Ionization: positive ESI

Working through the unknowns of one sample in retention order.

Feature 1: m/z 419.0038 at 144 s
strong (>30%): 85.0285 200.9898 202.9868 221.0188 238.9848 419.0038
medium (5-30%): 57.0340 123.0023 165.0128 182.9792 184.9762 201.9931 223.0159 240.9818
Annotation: [M+Na]+ of C12H19Cl3O8; probably Sucralose, OCC1OC(OC2(CCl)OC(CCl)C(O)C2O)C(O)C(O)C1Cl or a near isomer. Class: Organooxygen compounds.
Assigned peaks: 57.0340 C3H5O+ | 85.0285 C4H5O2+ | 221.0188 C6H11ClNaO5+ | 223.0159 C11H8ClO3+ | 238.9848 C6H10Cl2NaO4+ | 240.9818 C11H7Cl2O2+ | 419.0038 C12H19Cl3NaO8+ (precursor)
Candidates for C12H19Cl3O8 [M+Na]+, with the chance of each: Sucralose, OCC1OC(OC2(CCl)OC(CCl)C(O)C2O)C(O)C(O)C1Cl, p=0.85 | other, p=0.15

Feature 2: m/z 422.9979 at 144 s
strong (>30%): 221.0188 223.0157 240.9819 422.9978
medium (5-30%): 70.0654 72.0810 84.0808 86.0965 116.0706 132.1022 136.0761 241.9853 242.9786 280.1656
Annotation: By mass alone: 136.0761 C8H10NO+, 132.1022 C6H14NO2+, 116.0706 C5H10NO2+, 86.0965 C5H12N+, 84.0808 C5H10N+, 72.0810 C4H10N+, 70.0654 C4H8N+.

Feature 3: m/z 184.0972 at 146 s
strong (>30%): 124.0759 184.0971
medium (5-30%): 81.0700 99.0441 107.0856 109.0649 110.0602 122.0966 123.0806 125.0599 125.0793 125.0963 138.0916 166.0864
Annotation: Ion C9H14NO3+, likely [M+H]+ of C9H13NO3; structure open.
Assigned peaks: 81.0700 C6H9+ | 99.0441 C5H7O2+ (C4H7NO lost) | 107.0856 C8H11+ (CH3NO3 lost) | 109.0649 C7H9O+ (C2H5NO2 lost) | 110.0602 C6H8NO+ (C3H6O2 lost) | 122.0966 C8H12N+ (CH2O3 lost) | 123.0806 C8H11O+ (CH3NO2 lost) | 124.0759 C7H10NO+ (C2H4O2 lost) | 125.0599 C7H9O2+ (C2H5NO lost) | 125.0963 C8H13O+ (CHNO2 lost) | 138.0916 C8H12NO+ (CH2O2 lost) | 166.0864 C9H12NO2+ (H2O lost) | 184.0971 C9H14NO3+ (precursor)
Candidates for C9H13NO3 [M+H]+, with the chance of each: CC1(C)OC(=O)C2C(=O)NCCC21, p=0.07 | O=C(O)CC12CCCN1C(=O)CC2 (in silico), p=0.04 | other, p=0.89

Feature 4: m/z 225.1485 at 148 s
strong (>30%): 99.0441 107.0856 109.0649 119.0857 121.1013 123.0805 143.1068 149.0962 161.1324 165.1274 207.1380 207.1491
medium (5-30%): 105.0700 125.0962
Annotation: Ion C13H21O3+, likely [M+H]+ of C13H20O3; structure open.
Assigned peaks: 99.0441 C5H7O2+ | 105.0700 C8H9+ | 107.0856 C8H11+ | 109.0649 C7H9O+ | 119.0857 C9H11+ | 121.1013 C9H13+ | 123.0805 C8H11O+ | 125.0962 C8H13O+ | 143.1068 C8H15O2+ (C5H6O lost) | 149.0962 C10H13O+ (C3H8O2 lost) | 161.1324 C12H17+ (CH2O2 + H2O lost) | 165.1274 C11H17O+ (C2H4O2 lost) | 207.1380 C13H19O2+ (H2O lost)

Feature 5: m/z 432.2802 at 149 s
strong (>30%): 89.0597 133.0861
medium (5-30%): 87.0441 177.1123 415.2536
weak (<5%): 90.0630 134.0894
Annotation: Likely Nonaethylene glycol, OCCOCCOCCOCCOCCOCCOCCOCCOCCO (C18H38O10, [M+NH4]+). Class: Organooxygen compounds.
Assigned peaks: 87.0441 C4H7O2+ | 89.0597 C4H9O2+ | 133.0861 C6H13O3+ | 177.1123 C8H17O4+ | 415.2536 C18H39O10+ (NH3 lost)
Candidates for C18H38O10 [M+NH4]+, with the chance of each: Nonaethylene glycol, OCCOCCOCCOCCOCCOCCOCCOCCOCCO, p=0.87 | other, p=0.13

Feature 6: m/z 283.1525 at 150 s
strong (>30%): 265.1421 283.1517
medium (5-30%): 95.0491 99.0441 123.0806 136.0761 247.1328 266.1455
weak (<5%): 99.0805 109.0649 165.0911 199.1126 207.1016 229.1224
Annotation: Mass differences fit H2O to 265.1421, 2 H2O to 247.1328. By mass alone: 136.0761 C8H10NO+, 123.0806 C8H11O+, 109.0649 C7H9O+, 99.0805 C6H11O+, 99.0441 C5H7O2+, 95.0491 C6H7O+.

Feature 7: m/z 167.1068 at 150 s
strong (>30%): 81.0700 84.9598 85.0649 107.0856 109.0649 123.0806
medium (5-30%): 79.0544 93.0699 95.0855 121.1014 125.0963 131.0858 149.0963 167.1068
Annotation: Mass differences fit 2 H2O to 131.0858, C2H2O to 125.0963, CH2O2 to 121.1014, C2H4O2 to 107.0856. By mass alone: 149.0963 C10H13O+, 125.0963 C8H13O+, 123.0806 C8H11O+, 121.1014 C9H13+, 109.0649 C7H9O+, 107.0856 C8H11+, 95.0855 C7H11+, 93.0699 C7H9+, 85.0649 C5H9O+, 81.0700 C6H9+, 79.0544 C6H7+.

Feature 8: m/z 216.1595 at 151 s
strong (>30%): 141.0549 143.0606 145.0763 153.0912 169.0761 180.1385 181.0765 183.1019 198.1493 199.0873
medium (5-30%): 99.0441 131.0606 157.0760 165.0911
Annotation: Ion formula probably C11H22NO3+. Much of the strong signal is not assigned to this ion.
